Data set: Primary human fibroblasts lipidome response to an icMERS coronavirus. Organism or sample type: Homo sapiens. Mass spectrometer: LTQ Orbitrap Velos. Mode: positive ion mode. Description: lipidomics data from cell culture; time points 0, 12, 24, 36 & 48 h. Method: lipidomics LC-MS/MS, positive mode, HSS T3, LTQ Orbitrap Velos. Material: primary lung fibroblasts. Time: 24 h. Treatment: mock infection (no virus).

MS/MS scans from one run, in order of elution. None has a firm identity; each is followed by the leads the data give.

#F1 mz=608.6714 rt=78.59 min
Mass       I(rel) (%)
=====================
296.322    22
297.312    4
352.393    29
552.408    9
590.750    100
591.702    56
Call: Likely inorganic or metal-containing ion. Estimated probability 0.80.

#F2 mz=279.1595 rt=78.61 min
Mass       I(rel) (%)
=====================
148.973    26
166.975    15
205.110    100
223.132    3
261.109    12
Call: The ion is C16H23O4+. A better scan would help confirm this. Some main peaks are unassigned, so the spectrum may be mixed.

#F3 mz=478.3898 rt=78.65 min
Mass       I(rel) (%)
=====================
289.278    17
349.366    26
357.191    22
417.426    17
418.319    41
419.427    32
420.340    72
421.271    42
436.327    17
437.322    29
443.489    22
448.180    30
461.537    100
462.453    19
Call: Best ion formula, uncertain: C29H52NO4+. Some main peaks are unassigned, so the spectrum may be mixed.

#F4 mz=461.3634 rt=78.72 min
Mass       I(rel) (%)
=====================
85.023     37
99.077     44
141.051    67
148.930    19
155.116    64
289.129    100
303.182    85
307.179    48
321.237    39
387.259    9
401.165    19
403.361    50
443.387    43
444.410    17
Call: The ion is C29H49O4+. A better scan would help confirm this. Some main peaks are unassigned, so the spectrum may be mixed.

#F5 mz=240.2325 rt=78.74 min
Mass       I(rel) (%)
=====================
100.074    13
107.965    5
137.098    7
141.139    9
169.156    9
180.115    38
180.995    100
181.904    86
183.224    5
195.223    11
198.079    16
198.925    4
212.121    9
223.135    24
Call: Best ion formula, uncertain: C15H30NO+. Some main peaks are unassigned, so the spectrum may be mixed.

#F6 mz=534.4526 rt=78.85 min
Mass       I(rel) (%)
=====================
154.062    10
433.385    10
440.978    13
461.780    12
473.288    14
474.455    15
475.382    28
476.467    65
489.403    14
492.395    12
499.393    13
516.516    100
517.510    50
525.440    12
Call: Best ion formula, uncertain: C33H60NO4+.

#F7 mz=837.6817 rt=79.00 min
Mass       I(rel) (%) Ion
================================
146.982    12         C2H5NaO4P+
184.074    3
614.623    3
654.617    100
778.609    35         C44H86NNaO6P+ (loss of C3H9N)
837.684    2          precursor
Call: Probably SM 42:1;O2, C47H95N2O6P, as [M+Na]+. Estimated probability 0.83.

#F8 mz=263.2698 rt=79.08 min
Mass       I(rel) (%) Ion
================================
132.139    100        C7H18NO+
146.154    2
205.007    5
220.976    4
222.977    12
Call: Best ion formula, uncertain: C14H35N2O2+. Estimated probability 0.81.

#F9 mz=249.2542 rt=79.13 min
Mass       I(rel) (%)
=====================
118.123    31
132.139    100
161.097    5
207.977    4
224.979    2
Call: Low-mass fragments fit 132.139 C7H18NO+, 118.123 C6H16NO+.

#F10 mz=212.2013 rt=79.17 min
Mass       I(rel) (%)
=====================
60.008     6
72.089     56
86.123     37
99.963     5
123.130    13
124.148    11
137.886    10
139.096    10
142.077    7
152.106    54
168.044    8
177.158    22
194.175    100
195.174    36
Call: Best ion formula, uncertain: C13H26NO+. Some main peaks are unassigned, so the spectrum may be mixed.

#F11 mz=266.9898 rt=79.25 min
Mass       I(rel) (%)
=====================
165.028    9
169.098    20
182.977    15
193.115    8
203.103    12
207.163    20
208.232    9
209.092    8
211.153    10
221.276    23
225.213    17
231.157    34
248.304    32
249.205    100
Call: Likely inorganic or metal-containing ion. A better scan would help confirm this. Estimated probability 0.78.

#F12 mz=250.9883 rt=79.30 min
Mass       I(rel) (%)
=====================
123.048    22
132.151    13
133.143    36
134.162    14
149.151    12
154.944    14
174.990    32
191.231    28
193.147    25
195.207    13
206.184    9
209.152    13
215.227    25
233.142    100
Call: Likely inorganic or metal-containing ion. A better scan would help confirm this. Estimated probability 0.78.

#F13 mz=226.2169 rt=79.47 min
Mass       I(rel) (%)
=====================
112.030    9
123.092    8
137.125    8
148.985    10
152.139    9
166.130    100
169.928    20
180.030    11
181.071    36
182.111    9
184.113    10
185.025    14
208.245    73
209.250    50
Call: Best ion formula, uncertain: C14H28NO+. A better scan would help confirm this. Some main peaks are unassigned, so the spectrum may be mixed.

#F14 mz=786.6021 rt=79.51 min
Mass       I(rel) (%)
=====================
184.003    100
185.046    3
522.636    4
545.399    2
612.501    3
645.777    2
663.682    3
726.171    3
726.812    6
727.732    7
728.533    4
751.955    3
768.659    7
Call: Best ion formula, uncertain: C44H85NO8P+. Likely class: Glycerophospholipids. Estimated probability 0.75.

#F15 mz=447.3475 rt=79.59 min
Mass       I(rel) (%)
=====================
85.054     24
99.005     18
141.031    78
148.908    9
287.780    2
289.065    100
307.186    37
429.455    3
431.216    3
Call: Best ion formula, uncertain: C28H47O4+. Some main peaks are unassigned, so the spectrum may be mixed.

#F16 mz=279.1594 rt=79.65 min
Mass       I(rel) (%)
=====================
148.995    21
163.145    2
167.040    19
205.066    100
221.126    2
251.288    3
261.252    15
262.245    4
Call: The ion is C16H23O4+. A better scan would help confirm this. Some main peaks are unassigned, so the spectrum may be mixed.

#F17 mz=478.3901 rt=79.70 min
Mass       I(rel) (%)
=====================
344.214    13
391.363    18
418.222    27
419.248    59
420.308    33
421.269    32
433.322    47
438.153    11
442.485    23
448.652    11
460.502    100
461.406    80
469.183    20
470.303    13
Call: Best ion formula, uncertain: C29H52NO4+. Some main peaks are unassigned, so the spectrum may be mixed.

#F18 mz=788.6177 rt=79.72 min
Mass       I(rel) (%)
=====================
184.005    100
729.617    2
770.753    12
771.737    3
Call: Best ion formula, uncertain: C44H87NO8P+. A better scan would help confirm this. Some main peaks are unassigned, so the spectrum may be mixed.

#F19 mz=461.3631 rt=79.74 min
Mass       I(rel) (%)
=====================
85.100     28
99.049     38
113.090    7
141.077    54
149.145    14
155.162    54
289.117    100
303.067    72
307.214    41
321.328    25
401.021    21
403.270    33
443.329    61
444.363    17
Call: Best ion formula, uncertain: C29H49O4+. A better scan would help confirm this. Some main peaks are unassigned, so the spectrum may be mixed.

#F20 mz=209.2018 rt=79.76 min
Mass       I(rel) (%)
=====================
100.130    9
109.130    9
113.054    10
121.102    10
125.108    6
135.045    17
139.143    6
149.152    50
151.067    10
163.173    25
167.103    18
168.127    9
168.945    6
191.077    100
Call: The ion is C13H25N2+. A better scan would help confirm this. Some main peaks are unassigned, so the spectrum may be mixed.

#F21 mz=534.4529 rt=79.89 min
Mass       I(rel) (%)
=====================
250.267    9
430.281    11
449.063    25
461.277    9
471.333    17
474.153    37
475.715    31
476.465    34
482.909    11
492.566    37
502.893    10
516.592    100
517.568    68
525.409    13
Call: Best ion formula, uncertain: C33H60NO4+. A better scan would help confirm this.

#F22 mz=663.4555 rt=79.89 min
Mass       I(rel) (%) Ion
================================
439.204    14         C26H32O4P+
495.266    100        C30H40O4P+
551.329    70         C34H48O4P+
607.392    19         C38H56O4P+ (loss of C4H8)
663.460    3          precursor
Call: [M+H]+ of C42H63O4P, probably Tris(2,4-di-tert-butylphenyl)phosphate, CC(C)(C)c1ccc(OP(=O)(Oc2ccc(C(C)(C)C)cc2C(C)(C)C)Oc2ccc(C(C)(C)C)cc2C(C)(C)C)c(C(C)(C)C)c1. Likely class: Organic phosphoric acids and derivatives. Estimated probability 0.80.
Candidates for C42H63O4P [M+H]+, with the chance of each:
80% Tris(2,4-di-tert-butylphenyl)phosphate, CC(C)(C)c1ccc(OP(=O)(Oc2ccc(C(C)(C)C)cc2C(C)(C)C)Oc2ccc(C(C)(C)C)cc2C(C)(C)C)c(C(C)(C)C)c1
4% tris(3,5-ditert-butylphenyl) phosphate, CC(C)(C)c1cc(OP(=O)(Oc2cc(C(C)(C)C)cc(C(C)(C)C)c2)Oc2cc(C(C)(C)C)cc(C(C)(C)C)c2)cc(C(C)(C)C)c1
16% not listed

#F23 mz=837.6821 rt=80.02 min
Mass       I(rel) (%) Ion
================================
146.982    12         C2H5NaO4P+
184.074    3
614.623    2
632.636    2
654.617    100
778.609    36         C44H86NNaO6P+ (loss of C3H9N)
837.682    3          precursor
Call: Probably SM 42:1;O2, C47H95N2O6P, as [M+Na]+. Estimated probability 0.83.

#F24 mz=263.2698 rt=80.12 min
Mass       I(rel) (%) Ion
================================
132.139    100        C7H18NO+
146.154    3
205.007    5
220.975    3
222.977    12
Call: Best ion formula, uncertain: C14H35N2O2+. Estimated probability 0.81.

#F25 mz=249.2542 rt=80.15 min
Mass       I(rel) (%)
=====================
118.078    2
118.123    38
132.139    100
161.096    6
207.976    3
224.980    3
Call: Low-mass fragments fit 132.139 C7H18NO+, 118.123 C6H16NO+.

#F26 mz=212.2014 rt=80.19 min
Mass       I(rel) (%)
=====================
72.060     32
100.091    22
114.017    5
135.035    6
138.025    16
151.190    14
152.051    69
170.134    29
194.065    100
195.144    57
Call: Best ion formula, uncertain: C13H26NO+. Some main peaks are unassigned, so the spectrum may be mixed.

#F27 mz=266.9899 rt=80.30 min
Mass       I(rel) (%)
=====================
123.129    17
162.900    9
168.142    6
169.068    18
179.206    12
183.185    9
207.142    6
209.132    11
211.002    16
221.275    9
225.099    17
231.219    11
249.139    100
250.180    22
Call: Likely inorganic or metal-containing ion. A better scan would help confirm this. Estimated probability 0.78.

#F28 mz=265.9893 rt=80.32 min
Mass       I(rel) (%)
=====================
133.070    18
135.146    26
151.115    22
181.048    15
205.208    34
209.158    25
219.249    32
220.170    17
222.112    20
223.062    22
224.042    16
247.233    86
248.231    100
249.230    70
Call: Likely inorganic or metal-containing ion. A better scan would help confirm this. Estimated probability 0.78.

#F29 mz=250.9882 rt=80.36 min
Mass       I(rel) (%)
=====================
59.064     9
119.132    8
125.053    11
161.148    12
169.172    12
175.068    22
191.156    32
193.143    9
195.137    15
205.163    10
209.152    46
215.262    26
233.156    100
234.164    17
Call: Likely inorganic or metal-containing ion. A better scan would help confirm this. Estimated probability 0.78.
